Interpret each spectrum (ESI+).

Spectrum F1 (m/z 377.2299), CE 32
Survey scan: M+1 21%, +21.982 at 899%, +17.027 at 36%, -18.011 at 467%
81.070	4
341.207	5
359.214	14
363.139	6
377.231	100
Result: Composition C20H34NaO5+; not identified further. Eluted at 11.3 min.

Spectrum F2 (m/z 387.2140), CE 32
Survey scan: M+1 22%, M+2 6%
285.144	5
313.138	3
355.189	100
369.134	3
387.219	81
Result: Tentative formulas, best first: C16H36O8P+ 0.53. If right, neutral C16H35O8P, [M+H]+. Mass differences fit CH4O to 355.189. Eluted at 11.3 min.

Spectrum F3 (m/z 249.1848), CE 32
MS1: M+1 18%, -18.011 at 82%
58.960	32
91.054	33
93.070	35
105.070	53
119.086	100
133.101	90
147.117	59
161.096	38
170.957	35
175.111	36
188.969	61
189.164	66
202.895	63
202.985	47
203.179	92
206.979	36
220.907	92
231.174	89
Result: Mass differences fit H2O to 231.174, CH2O2 to 203.179, C2H4O2 to 189.164. Fragments with one fitting formula: 147.117 C11H15+, 133.101 C10H13+, 119.086 C9H11+, 105.070 C8H9+, 93.070 C7H9+, 91.054 C7H7+. Commonly read as 91.054 (benzyl or tropylium), though other structures fit. Eluted at 11.3 min.

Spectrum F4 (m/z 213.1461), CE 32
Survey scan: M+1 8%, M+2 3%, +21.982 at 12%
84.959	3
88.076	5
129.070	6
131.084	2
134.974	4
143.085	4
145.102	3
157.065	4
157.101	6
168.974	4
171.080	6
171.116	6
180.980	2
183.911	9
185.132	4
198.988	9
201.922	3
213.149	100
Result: Not annotated. Eluted at 11.3 min.

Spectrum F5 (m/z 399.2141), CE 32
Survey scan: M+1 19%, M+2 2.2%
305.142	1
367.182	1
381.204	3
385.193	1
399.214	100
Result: Ion C22H32NaO5+, likely [M+Na]+ of C22H32O5; structure open. Estimated probability 0.70. Eluted at 11.3 min.
Possible structures for C22H32O5 [M+Na]+ (probability): 14-epi-14-D4t-NeuroP, CCC=CCC=CCC(O)C=CC1C(=O)CC(O)C1CC=CCCC(=O)O (0.04) | 17-hydroxy-E4-neuroprostane, CCC=CCC(O)C=CC1C(O)CC(=O)C1CC=CCC=CCCC(=O)O (0.04) | CCC=CCC=CCC1C(=O)CC(O)C1C=CC(O)CC=CCCC(=O)O (0.03) | not listed (0.89)
Peak assignments: m/z 399.214 C22H32NaO5+ precursor | m/z 381.204 C22H30NaO4+ (H2O lost)

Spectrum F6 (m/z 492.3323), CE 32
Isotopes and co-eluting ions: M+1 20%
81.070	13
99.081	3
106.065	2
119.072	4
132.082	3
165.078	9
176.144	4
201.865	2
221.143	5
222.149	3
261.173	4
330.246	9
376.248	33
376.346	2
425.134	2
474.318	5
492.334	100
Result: Fragments with one fitting formula: 106.065 C7H8N+, 99.081 C6H11O+, 81.070 C6H9+. Eluted at 11.3 min.

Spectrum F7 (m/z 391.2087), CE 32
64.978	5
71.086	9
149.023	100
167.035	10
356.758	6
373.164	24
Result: Fragments with one fitting formula: 71.086 C5H11+. The spectrum may be mixed. Eluted at 11.4 min.

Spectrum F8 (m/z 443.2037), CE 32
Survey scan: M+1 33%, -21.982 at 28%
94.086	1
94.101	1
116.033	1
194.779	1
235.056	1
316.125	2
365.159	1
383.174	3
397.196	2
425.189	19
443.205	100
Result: Composition C23H32NaO7+; not identified further. A better scan would help confirm this. Eluted at 11.4 min.

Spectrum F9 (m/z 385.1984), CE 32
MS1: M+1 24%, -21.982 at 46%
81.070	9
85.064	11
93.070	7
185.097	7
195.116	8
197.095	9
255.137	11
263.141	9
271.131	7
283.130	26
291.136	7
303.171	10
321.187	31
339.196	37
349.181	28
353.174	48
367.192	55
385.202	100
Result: Fragments with one fitting formula: 93.070 C7H9+, 81.070 C6H9+. Eluted at 11.4 min.

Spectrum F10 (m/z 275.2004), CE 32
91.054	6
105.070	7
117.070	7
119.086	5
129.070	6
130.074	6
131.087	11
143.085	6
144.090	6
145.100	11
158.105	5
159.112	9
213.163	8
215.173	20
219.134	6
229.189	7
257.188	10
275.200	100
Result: Best ion formula, uncertain: C18H27O2+. A better scan would help confirm this. The spectrum may be mixed. Eluted at 11.4 min.

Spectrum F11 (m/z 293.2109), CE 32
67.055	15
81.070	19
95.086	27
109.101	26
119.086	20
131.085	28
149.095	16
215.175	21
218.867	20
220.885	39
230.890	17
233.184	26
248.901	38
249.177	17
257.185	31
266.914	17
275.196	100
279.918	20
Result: Fragments with one fitting formula: 131.085 C10H11+, 119.086 C9H11+, 109.101 C8H13+, 95.086 C7H11+, 81.070 C6H9+, 67.055 C5H7+. The spectrum may be mixed. Eluted at 11.4 min.

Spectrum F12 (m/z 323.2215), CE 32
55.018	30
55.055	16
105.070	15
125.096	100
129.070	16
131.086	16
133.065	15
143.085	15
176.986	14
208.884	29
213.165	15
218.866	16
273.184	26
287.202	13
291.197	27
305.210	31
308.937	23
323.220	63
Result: Tentative formulas, best first: C19H31O4+ 0.95. If C19H31O4+: fragments: 305.210 C19H29O3+, 287.202 C19H27O2+, 273.184 C18H25O2+, 143.085 C11H11+, 133.065 C9H9O+, 131.086 C10H11+, 129.070 C10H9+, 125.096 C8H13O+, 105.070 C8H9+, 55.055 C4H7+, 55.018 C3H3O+. Mass differences fit H2O to 305.210. The spectrum may be mixed. Eluted at 11.4 min.

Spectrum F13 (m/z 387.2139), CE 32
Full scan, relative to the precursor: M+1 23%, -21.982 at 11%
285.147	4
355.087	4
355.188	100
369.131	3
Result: Best ion formula, uncertain: C21H32NaO5+. A better scan would help confirm this. Estimated probability 0.82. Eluted at 11.4 min.
Peak assignments: m/z 355.188 C20H28NaO4+ (CH4O lost)

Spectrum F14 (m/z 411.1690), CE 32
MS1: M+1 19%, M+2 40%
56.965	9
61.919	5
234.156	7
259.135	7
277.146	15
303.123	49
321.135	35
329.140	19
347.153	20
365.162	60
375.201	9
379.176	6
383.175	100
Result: Mass differences fit CO to 383.175, CH2O2 + H2O to 347.153. Eluted at 11.4 min.

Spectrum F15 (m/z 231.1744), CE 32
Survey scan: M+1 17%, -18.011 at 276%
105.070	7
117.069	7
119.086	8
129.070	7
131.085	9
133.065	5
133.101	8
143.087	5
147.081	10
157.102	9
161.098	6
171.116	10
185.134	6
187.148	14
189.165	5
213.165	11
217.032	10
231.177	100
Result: Mass differences fit H2O to 213.165, C2H2O to 189.165. Fragments with one fitting formula: 133.101 C10H13+, 131.085 C10H11+, 129.070 C10H9+, 119.086 C9H11+, 117.069 C9H9+, 105.070 C8H9+. Eluted at 11.4 min.

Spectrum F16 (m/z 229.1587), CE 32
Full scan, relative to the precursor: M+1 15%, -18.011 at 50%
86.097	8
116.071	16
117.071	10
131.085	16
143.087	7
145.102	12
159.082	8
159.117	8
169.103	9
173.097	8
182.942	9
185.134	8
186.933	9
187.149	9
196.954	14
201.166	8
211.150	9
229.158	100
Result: Mass differences fit C2H2O to 187.149, C4H8 to 173.097. Fragments with one fitting formula: 159.117 C12H15+, 145.102 C11H13+, 131.085 C10H11+. Eluted at 11.4 min.

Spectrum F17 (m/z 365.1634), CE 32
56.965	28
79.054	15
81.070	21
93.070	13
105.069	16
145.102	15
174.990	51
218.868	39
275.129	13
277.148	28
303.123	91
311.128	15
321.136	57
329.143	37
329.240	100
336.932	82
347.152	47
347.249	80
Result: Mass differences fit H2O to 347.152, 2 H2O to 329.143. Fragments with one fitting formula: 105.069 C8H9+, 93.070 C7H9+, 81.070 C6H9+. The spectrum may be mixed. Eluted at 11.4 min.

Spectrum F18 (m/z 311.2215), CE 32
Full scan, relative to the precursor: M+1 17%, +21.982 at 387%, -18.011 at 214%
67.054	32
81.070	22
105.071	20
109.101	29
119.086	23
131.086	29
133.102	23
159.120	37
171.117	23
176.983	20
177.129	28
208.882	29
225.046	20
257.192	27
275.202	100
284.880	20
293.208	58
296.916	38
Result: Mass differences fit 2 H2O to 275.202. Fragments with one fitting formula: 119.086 C9H11+, 109.101 C8H13+, 81.070 C6H9+, 67.054 C5H7+. Eluted at 11.4 min.

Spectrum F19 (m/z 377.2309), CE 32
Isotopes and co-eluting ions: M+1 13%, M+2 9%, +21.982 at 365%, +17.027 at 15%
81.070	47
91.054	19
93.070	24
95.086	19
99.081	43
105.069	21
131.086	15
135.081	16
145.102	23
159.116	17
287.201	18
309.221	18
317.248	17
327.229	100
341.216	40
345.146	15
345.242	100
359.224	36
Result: Fragments with one fitting formula: 131.086 C10H11+, 105.069 C8H9+, 99.081 C6H11O+, 95.086 C7H11+, 93.070 C7H9+, 91.054 C7H7+, 81.070 C6H9+. Commonly read as 91.054 (benzyl or tropylium), though other structures fit. Eluted at 11.4 min.

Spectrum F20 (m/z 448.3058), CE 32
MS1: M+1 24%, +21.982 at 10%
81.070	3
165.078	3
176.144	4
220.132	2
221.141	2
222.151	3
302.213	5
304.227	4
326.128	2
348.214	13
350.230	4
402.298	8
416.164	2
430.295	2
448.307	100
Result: Composition C26H42NO5+; not identified further. A better scan would help confirm this. Eluted at 11.4 min.

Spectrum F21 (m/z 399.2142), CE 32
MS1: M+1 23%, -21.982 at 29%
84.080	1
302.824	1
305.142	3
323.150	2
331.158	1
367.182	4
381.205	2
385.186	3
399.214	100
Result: Mass differences fit H2O to 381.205. Fragments with one fitting formula: 84.080 C5H10N+. Eluted at 11.4 min.

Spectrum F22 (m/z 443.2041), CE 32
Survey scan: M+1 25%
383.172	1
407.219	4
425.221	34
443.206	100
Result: Best ion formula, uncertain: C23H32NaO7+. A better scan would help confirm this. Eluted at 11.4 min.

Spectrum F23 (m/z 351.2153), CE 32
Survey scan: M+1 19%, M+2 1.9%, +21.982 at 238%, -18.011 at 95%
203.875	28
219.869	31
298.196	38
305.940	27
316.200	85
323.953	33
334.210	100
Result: Composition C20H31O5+; not identified further. A better scan would help confirm this. Some main peaks are unassigned, so the spectrum may be mixed. Eluted at 11.4 min.

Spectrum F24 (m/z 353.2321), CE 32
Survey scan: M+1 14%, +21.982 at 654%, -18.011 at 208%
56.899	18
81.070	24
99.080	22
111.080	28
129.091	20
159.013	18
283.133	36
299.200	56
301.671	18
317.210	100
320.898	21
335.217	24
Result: Composition C20H33O5+; not identified further. Eluted at 11.4 min.

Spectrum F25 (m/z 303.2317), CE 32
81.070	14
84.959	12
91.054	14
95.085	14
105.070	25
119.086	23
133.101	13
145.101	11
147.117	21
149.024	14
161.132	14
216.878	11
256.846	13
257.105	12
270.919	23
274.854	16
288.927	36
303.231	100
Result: Fragments with one fitting formula: 161.132 C12H17+, 147.117 C11H15+, 133.101 C10H13+, 119.086 C9H11+, 105.070 C8H9+, 95.085 C7H11+, 91.054 C7H7+, 81.070 C6H9+. Commonly read as 91.054 (benzyl or tropylium), though other structures fit. The spectrum may be mixed. Eluted at 11.4 min.

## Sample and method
Sample origin: Homo sapiens
Acquired on: Thermo Q Exactive HF-X Orbitrap
Sample metadata: birth outcome: Not-live birth; material: seminal plasma; clinical group: normal semen quality; chromatography: Reversed phase; Acquity UPLC HSS T3 C18 (100 x 2.1mm, 1.8um); seminal quality: NSQ
Study: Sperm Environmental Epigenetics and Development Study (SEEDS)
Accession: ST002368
